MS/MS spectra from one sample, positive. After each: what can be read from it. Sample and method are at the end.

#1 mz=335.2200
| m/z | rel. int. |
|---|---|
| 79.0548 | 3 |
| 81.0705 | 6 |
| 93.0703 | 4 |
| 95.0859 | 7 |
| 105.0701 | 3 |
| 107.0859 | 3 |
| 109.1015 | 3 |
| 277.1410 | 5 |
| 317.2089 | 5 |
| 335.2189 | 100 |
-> By mass alone: 109.1015 C8H13+, 107.0859 C8H11+, 105.0701 C8H9+, 95.0859 C7H11+, 93.0703 C7H9+, 81.0705 C6H9+, 79.0548 C6H7+. Formula: undetermined. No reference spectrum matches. Eluted at 278 s.

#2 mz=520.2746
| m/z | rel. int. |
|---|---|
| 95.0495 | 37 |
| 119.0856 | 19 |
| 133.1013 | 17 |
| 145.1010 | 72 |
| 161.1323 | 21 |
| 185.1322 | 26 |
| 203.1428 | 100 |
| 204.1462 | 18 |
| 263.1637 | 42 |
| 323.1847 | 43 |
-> Likely formula C24H38O11 ([M+NH4]+, ion C24H42NO11+). A better scan would help confirm this. Confidence 0.84. Eluted at 272 s.
Peak assignments: m/z 323.1847 C18H27O5+ (C6H15NO6 lost); m/z 263.1637 C16H23O3+; m/z 203.1428 C14H19O+; m/z 185.1322 C14H17+; m/z 161.1323 C12H17+; m/z 145.1010 C11H13+; m/z 119.0856 C9H11+; m/z 95.0495 C6H7O+

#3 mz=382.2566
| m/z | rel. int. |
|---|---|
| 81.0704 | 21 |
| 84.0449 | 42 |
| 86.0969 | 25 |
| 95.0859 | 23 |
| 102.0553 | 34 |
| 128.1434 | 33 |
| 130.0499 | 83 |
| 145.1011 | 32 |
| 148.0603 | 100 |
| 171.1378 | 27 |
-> Likely formula C21H35NO5 ([M+H]+, ion C21H36NO5+). A better scan would help confirm this. Confidence 0.79. Eluted at 270 s.
Peak assignments: m/z 171.1378 C10H19O2+; m/z 148.0603 C5H10NO4+; m/z 145.1011 C11H13+; m/z 130.0499 C5H8NO3+; m/z 128.1434 C8H18N+; m/z 102.0553 C4H8NO2+; m/z 95.0859 C7H11+; m/z 86.0969 C5H12N+; m/z 84.0449 C4H6NO+; m/z 81.0704 C6H9+

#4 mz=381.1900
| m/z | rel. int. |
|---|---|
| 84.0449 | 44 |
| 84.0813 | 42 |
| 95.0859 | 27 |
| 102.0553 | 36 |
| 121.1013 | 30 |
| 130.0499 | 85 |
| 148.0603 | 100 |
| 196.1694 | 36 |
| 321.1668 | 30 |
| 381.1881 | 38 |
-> By mass alone: 130.0499 C5H8NO3+, 121.1013 C9H13+, 102.0553 C4H8NO2+, 95.0859 C7H11+, 84.0813 C5H10N+, 84.0449 C4H6NO+. Formula: undetermined. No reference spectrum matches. Eluted at 264 s.

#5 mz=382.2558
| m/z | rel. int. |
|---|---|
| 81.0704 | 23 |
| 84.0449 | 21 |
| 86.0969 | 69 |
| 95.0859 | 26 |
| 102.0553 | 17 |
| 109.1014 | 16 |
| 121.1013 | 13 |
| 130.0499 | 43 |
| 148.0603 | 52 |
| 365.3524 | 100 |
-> Tentative composition C21H36NO5+. A better scan would help confirm this. Confidence 0.56. Eluted at 281 s.
Peak assignments: m/z 148.0603 C5H10NO4+; m/z 130.0499 C5H8NO3+; m/z 121.1013 C9H13+; m/z 109.1014 C8H13+; m/z 102.0553 C4H8NO2+; m/z 95.0859 C7H11+; m/z 86.0969 C5H12N+; m/z 84.0449 C4H6NO+; m/z 81.0704 C6H9+

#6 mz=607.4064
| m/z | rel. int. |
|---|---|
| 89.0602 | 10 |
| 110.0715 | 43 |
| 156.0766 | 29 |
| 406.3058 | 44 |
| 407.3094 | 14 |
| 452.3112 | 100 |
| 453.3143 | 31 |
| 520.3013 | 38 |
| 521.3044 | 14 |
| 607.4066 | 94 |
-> By mass alone: 156.0766 C6H10N3O2+, 89.0602 C4H9O2+. Formula: undetermined. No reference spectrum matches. Eluted at 277 s.

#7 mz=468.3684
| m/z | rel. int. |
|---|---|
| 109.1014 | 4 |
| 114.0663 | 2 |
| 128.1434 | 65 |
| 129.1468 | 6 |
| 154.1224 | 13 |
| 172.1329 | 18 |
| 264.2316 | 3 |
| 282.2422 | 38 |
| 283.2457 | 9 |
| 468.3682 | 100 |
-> Tentative formulas, best first: C27H50NO5+ (score 0.82, explains 74%). If C27H50NO5+: assigned ions: 282.2422 C17H32NO2+, 264.2316 C17H30NO+, 172.1329 C9H18NO2+, 154.1224 C9H16NO+, 109.1014 C8H13+. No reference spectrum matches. Eluted at 264 s.

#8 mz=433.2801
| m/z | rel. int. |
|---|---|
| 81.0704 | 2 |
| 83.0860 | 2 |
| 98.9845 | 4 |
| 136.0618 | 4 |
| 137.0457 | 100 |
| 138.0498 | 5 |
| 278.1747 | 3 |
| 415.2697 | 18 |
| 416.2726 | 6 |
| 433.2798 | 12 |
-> Tentative composition C23H37N4O4+. Confidence 0.61. Eluted at 281 s.
Peak assignments: m/z 433.2798 C23H37N4O4+ (precursor); m/z 415.2697 C23H35N4O3+ (H2O lost); m/z 137.0457 C5H5N4O+

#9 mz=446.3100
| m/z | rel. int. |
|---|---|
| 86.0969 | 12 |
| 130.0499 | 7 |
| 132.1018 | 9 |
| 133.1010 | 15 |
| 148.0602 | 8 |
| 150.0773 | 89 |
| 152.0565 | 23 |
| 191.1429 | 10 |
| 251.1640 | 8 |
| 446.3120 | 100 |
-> By mass alone: 130.0499 C5H8NO3+, 86.0969 C5H12N+. Formula: undetermined. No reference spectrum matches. Eluted at 266 s.

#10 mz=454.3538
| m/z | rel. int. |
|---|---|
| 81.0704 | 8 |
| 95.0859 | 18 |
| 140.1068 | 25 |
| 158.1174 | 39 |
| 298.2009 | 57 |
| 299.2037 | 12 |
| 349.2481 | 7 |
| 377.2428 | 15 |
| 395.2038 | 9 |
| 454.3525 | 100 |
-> By mass alone: 95.0859 C7H11+, 81.0704 C6H9+. Tentative formulas, best first: C26H48NO5+ (score 0.35, explains 65%). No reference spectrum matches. Eluted at 271 s.

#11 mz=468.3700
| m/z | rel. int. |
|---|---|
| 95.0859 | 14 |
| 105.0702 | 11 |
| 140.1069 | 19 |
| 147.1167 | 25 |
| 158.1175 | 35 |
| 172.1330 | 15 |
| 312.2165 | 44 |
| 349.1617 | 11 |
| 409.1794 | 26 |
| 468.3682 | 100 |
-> By mass alone: 147.1167 C11H15+, 105.0702 C8H9+, 95.0859 C7H11+. Formula: undetermined. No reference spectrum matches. Eluted at 278 s.

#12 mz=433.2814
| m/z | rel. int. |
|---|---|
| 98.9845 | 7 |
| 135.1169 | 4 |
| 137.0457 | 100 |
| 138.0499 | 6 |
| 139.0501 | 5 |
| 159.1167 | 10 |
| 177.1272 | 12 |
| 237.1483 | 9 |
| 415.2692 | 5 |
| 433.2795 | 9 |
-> Likely formula C23H36N4O4 ([M+H]+, ion C23H37N4O4+). Confidence 0.76. Eluted at 263 s.
Peak assignments: m/z 433.2795 C23H37N4O4+ (precursor); m/z 415.2692 C23H35N4O3+ (H2O lost); m/z 237.1483 C14H21O3+ (C9H16N4O lost); m/z 177.1272 C12H17O+; m/z 159.1167 C12H15+; m/z 137.0457 C5H5N4O+; m/z 135.1169 C10H15+

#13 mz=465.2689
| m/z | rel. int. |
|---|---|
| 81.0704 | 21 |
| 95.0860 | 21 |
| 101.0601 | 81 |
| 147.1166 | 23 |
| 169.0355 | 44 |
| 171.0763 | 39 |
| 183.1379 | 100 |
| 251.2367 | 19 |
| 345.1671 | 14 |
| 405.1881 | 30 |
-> By mass alone: 171.0763 C7H11N2O3+, 147.1166 C11H15+, 101.0601 C5H9O2+, 95.0860 C7H11+, 81.0704 C6H9+. Formula: undetermined. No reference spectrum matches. Eluted at 260 s.

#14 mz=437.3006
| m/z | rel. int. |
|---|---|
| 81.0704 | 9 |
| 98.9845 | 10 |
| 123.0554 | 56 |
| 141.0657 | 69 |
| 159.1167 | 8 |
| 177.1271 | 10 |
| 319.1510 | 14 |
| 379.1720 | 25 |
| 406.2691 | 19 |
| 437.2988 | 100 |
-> Likely formula C24H40N2O5 ([M+H]+, ion C24H41N2O5+). Confidence 0.71. Eluted at 263 s.
Peak assignments: m/z 437.2988 C24H41N2O5+ (precursor); m/z 177.1271 C12H17O+; m/z 159.1167 C12H15+; m/z 141.0657 C6H9N2O2+; m/z 123.0554 C6H7N2O+; m/z 81.0704 C6H9+

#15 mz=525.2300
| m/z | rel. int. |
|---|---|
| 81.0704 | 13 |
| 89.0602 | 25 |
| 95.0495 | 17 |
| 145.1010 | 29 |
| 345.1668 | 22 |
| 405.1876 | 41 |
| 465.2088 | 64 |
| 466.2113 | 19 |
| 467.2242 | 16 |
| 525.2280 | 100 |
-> Likely formula C24H38O11 ([M+Na]+, ion C24H38NaO11+). Confidence 0.75. Eluted at 262 s.
Peak assignments: m/z 525.2280 C24H38NaO11+ (precursor); m/z 467.2242 C22H36NaO9+ (C2H2O2 lost); m/z 465.2088 C22H34NaO9+ (C2H4O2 lost); m/z 405.1876 C20H30NaO7+ (C4H8O4 lost); m/z 345.1668 C18H26NaO5+ (C6H12O6 lost); m/z 145.1010 C11H13+; m/z 95.0495 C6H7O+; m/z 89.0602 C4H9O2+; m/z 81.0704 C6H9+

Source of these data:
Species: Homo sapiens
Mass spectrometer: Q Exactive
Preparation in this study: Dry skin swabs extracted and analysed by LC-MS on a Q Exactive; injection and extraction blanks included.
This injection: clinical group: post rupture; time: 14 days since placement; material: skin swab, left hip (dry swab)
Dataset: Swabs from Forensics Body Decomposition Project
